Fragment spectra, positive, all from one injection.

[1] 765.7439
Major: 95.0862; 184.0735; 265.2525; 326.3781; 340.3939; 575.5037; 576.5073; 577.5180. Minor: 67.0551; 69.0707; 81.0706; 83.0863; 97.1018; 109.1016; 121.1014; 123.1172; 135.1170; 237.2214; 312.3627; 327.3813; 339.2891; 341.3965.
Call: By mass alone: 135.1170 C10H15+, 121.1014 C9H13+, 109.1016 C8H13+, 97.1018 C7H13+, 95.0862 C7H11+, 83.0863 C6H11+, 81.0706 C6H9+, 69.0707 C5H9+. No formula scored well. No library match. Retention time: 967 s.

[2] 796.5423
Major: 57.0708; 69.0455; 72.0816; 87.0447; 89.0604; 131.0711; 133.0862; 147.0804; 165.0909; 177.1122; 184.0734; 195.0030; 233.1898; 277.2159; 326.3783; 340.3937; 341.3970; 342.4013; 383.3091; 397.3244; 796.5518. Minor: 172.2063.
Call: By mass alone: 172.2063 C11H26N+, 133.0862 C6H13O3+, 131.0711 C6H11O3+, 89.0604 C4H9O2+, 87.0447 C4H7O2+, 72.0816 C4H10N+, 69.0455 C3H5N2+, 57.0708 C4H9+. Often a marker: 133.0862 (polyethylene glycol unit), 89.0604 (polyethylene glycol unit); isomers are possible. No formula scored well. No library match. Retention time: 973 s.

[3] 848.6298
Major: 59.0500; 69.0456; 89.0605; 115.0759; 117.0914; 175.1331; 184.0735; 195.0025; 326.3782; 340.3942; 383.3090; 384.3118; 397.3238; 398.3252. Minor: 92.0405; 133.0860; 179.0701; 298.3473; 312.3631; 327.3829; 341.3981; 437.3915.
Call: By mass alone: 117.0914 C6H13O2+, 115.0759 C6H11O2+, 89.0605 C4H9O2+, 69.0456 C3H5N2+, 59.0500 C3H7O+. No formula scored well. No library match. Retention time: 973 s.

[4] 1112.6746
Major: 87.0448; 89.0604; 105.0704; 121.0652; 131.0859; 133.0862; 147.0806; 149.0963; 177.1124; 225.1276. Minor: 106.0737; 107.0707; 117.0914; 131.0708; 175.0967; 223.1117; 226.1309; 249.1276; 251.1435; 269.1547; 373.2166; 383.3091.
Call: By mass alone: 149.0963 C10H13O+, 133.0862 C6H13O3+, 131.0859 C10H11+, 131.0708 C6H11O3+, 121.0652 C8H9O+, 117.0914 C6H13O2+, 105.0704 C8H9+, 89.0604 C4H9O2+, 87.0448 C4H7O2+. Often a marker: 133.0862 (polyethylene glycol unit), 89.0604 (polyethylene glycol unit); isomers are possible. No formula scored well. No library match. Retention time: 970 s.

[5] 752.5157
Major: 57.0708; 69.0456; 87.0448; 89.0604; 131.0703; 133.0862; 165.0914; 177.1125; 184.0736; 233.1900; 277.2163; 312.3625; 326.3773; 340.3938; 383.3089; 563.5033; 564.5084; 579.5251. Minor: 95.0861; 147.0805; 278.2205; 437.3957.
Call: By mass alone: 133.0862 C6H13O3+, 95.0861 C7H11+, 89.0604 C4H9O2+, 87.0448 C4H7O2+, 69.0456 C3H5N2+. Often a marker: 133.0862 (polyethylene glycol unit), 89.0604 (polyethylene glycol unit); isomers are possible. No formula scored well. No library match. Retention time: 978 s.

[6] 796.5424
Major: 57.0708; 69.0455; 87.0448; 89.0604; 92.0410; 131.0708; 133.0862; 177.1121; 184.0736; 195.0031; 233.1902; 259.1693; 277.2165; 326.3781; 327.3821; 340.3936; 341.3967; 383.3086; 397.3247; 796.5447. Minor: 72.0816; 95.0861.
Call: By mass alone: 133.0862 C6H13O3+, 131.0708 C6H11O3+, 95.0861 C7H11+, 89.0604 C4H9O2+, 87.0448 C4H7O2+, 72.0816 C4H10N+, 69.0455 C3H5N2+. Often a marker: 133.0862 (polyethylene glycol unit), 89.0604 (polyethylene glycol unit); isomers are possible. No formula scored well. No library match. Retention time: 965 s.

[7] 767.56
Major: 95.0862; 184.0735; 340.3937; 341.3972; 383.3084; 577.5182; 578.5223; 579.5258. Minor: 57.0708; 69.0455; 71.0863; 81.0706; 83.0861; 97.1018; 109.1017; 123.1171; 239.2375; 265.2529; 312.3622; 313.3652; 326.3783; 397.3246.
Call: By mass alone: 123.1171 C9H15+, 109.1017 C8H13+, 97.1018 C7H13+, 95.0862 C7H11+, 83.0861 C6H11+, 81.0706 C6H9+, 71.0863 C5H11+, 69.0455 C3H5N2+, 57.0708 C4H9+. No formula scored well. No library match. Retention time: 971 s.

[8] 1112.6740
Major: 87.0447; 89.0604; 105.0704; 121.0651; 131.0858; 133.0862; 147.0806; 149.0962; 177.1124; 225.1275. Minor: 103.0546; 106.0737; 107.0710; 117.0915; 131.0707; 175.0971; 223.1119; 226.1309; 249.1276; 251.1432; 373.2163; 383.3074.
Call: By mass alone: 133.0862 C6H13O3+, 131.0858 C10H11+, 131.0707 C6H11O3+, 121.0651 C8H9O+, 117.0915 C6H13O2+, 105.0704 C8H9+, 89.0604 C4H9O2+, 87.0447 C4H7O2+. Often a marker: 133.0862 (polyethylene glycol unit), 89.0604 (polyethylene glycol unit); isomers are possible. No formula scored well. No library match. Retention time: 977 s.

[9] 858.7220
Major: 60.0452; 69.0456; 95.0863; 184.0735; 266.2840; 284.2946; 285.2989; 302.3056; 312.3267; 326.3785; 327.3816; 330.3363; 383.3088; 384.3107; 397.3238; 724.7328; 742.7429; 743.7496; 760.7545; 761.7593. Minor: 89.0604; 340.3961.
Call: By mass alone: 95.0863 C7H11+, 89.0604 C4H9O2+, 69.0456 C3H5N2+, 60.0452 C2H6NO+. No formula scored well. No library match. Retention time: 964 s.

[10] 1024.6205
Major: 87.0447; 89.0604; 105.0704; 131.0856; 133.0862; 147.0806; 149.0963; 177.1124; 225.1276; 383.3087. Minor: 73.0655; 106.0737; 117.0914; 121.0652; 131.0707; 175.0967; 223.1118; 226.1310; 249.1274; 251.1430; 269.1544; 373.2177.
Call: By mass alone: 133.0862 C6H13O3+, 131.0856 C10H11+, 131.0707 C6H11O3+, 121.0652 C8H9O+, 105.0704 C8H9+, 89.0604 C4H9O2+, 87.0447 C4H7O2+. Often a marker: 133.0862 (polyethylene glycol unit), 89.0604 (polyethylene glycol unit); isomers are possible. No formula scored well. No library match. Retention time: 978 s.

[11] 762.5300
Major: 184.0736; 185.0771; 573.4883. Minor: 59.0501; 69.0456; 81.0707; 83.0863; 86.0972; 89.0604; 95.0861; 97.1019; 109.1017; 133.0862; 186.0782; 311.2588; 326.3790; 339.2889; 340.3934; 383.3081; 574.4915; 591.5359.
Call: By mass alone: 133.0862 C6H13O3+, 89.0604 C4H9O2+. No formula scored well. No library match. Retention time: 973 s.

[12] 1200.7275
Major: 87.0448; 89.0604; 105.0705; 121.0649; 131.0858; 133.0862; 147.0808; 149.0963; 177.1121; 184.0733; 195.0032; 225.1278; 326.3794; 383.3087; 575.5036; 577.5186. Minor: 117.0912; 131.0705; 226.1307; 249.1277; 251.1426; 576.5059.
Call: By mass alone: 149.0963 C10H13O+, 133.0862 C6H13O3+, 131.0858 C10H11+, 131.0705 C6H11O3+, 105.0705 C8H9+, 89.0604 C4H9O2+, 87.0448 C4H7O2+. Often a marker: 133.0862 (polyethylene glycol unit), 89.0604 (polyethylene glycol unit); isomers are possible. No formula scored well. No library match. Retention time: 963 s.

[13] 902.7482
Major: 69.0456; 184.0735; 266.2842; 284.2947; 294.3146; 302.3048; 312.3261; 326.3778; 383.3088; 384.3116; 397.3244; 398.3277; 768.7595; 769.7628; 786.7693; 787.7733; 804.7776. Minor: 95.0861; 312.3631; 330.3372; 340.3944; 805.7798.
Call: By mass alone: 95.0861 C7H11+, 69.0456 C3H5N2+. No formula scored well. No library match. Retention time: 976 s.

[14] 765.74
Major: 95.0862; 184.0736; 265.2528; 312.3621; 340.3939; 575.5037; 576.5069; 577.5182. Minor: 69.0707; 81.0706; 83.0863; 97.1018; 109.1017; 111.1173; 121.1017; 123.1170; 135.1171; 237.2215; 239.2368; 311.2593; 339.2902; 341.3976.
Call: By mass alone: 135.1171 C10H15+, 121.1017 C9H13+, 109.1017 C8H13+, 97.1018 C7H13+, 95.0862 C7H11+, 83.0863 C6H11+, 81.0706 C6H9+. No formula scored well. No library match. Retention time: 976 s.

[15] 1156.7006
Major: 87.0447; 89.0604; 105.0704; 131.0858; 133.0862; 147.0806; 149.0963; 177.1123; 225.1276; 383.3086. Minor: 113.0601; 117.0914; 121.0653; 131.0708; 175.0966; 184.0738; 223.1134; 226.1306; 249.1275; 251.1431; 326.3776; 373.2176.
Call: By mass alone: 133.0862 C6H13O3+, 131.0858 C10H11+, 131.0708 C6H11O3+, 121.0653 C8H9O+, 117.0914 C6H13O2+, 105.0704 C8H9+, 89.0604 C4H9O2+, 87.0447 C4H7O2+. Often a marker: 133.0862 (polyethylene glycol unit), 89.0604 (polyethylene glycol unit); isomers are possible. No formula scored well. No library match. Retention time: 966 s.

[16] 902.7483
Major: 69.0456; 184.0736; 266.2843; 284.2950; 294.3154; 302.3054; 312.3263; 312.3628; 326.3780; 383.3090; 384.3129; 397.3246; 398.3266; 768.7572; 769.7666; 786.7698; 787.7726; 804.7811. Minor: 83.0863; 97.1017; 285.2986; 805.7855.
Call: By mass alone: 97.1017 C7H13+, 83.0863 C6H11+, 69.0456 C3H5N2+. No formula scored well. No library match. Retention time: 968 s.

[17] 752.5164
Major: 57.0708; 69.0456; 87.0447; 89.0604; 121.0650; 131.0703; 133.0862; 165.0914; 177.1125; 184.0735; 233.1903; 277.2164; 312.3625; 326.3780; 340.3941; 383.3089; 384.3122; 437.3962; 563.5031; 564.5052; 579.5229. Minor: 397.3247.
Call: By mass alone: 133.0862 C6H13O3+, 121.0650 C8H9O+, 89.0604 C4H9O2+, 87.0447 C4H7O2+, 69.0456 C3H5N2+, 57.0708 C4H9+. Often a marker: 133.0862 (polyethylene glycol unit), 89.0604 (polyethylene glycol unit); isomers are possible. No formula scored well. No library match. Retention time: 971 s.

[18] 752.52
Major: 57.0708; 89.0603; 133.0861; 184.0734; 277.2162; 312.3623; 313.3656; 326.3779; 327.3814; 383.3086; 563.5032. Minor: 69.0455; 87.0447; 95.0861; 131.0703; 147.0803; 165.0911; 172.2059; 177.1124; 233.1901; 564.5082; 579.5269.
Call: By mass alone: 133.0861 C6H13O3+, 95.0861 C7H11+, 89.0603 C4H9O2+, 87.0447 C4H7O2+, 69.0455 C3H5N2+, 57.0708 C4H9+. Often a marker: 133.0861 (polyethylene glycol unit), 89.0603 (polyethylene glycol unit); isomers are possible. No formula scored well. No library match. Retention time: 964 s.

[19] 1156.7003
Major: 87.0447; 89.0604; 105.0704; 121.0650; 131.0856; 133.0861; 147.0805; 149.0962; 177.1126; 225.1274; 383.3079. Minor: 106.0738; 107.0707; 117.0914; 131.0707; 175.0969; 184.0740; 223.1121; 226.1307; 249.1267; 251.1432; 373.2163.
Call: By mass alone: 133.0861 C6H13O3+, 131.0856 C10H11+, 131.0707 C6H11O3+, 121.0650 C8H9O+, 117.0914 C6H13O2+, 105.0704 C8H9+, 89.0604 C4H9O2+, 87.0447 C4H7O2+. Often a marker: 133.0861 (polyethylene glycol unit), 89.0604 (polyethylene glycol unit); isomers are possible. No formula scored well. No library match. Retention time: 972 s.

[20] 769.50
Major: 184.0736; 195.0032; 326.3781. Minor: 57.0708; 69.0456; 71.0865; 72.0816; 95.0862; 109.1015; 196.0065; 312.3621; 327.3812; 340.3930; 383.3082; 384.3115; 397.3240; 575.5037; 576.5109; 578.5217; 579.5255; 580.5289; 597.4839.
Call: No formula scored well. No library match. Retention time: 968 s.

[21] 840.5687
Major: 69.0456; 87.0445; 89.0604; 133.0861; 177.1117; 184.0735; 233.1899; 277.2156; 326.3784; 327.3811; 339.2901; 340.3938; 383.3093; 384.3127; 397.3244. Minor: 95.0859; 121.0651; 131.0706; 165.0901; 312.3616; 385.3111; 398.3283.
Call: By mass alone: 131.0706 C6H11O3+, 121.0651 C8H9O+, 95.0859 C7H11+, 89.0604 C4H9O2+, 87.0445 C4H7O2+, 69.0456 C3H5N2+. Often a marker: 89.0604 (polyethylene glycol unit); isomers are possible. No formula scored well. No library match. Retention time: 970 s.

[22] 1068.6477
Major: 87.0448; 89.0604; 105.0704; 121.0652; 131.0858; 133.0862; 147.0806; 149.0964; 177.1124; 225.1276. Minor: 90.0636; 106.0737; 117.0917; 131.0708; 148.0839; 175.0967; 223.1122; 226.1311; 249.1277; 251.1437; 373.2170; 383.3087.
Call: By mass alone: 149.0964 C10H13O+, 133.0862 C6H13O3+, 131.0858 C10H11+, 131.0708 C6H11O3+, 121.0652 C8H9O+, 117.0917 C6H13O2+, 105.0704 C8H9+, 89.0604 C4H9O2+, 87.0448 C4H7O2+. Often a marker: 133.0862 (polyethylene glycol unit), 89.0604 (polyethylene glycol unit); isomers are possible. No formula scored well. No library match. Retention time: 973 s.

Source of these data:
Species: Nostoc punctiforme
Instrument: Q Exactive
Study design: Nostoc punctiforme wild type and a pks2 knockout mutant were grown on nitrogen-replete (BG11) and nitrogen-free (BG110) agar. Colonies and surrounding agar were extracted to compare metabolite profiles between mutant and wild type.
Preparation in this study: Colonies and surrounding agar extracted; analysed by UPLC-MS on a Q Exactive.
This injection: strain: ATCC 29133 (PCC 73102); genotype: pks2 knockout
Project: Nostoc punctiforme ATCC 29133
MassIVE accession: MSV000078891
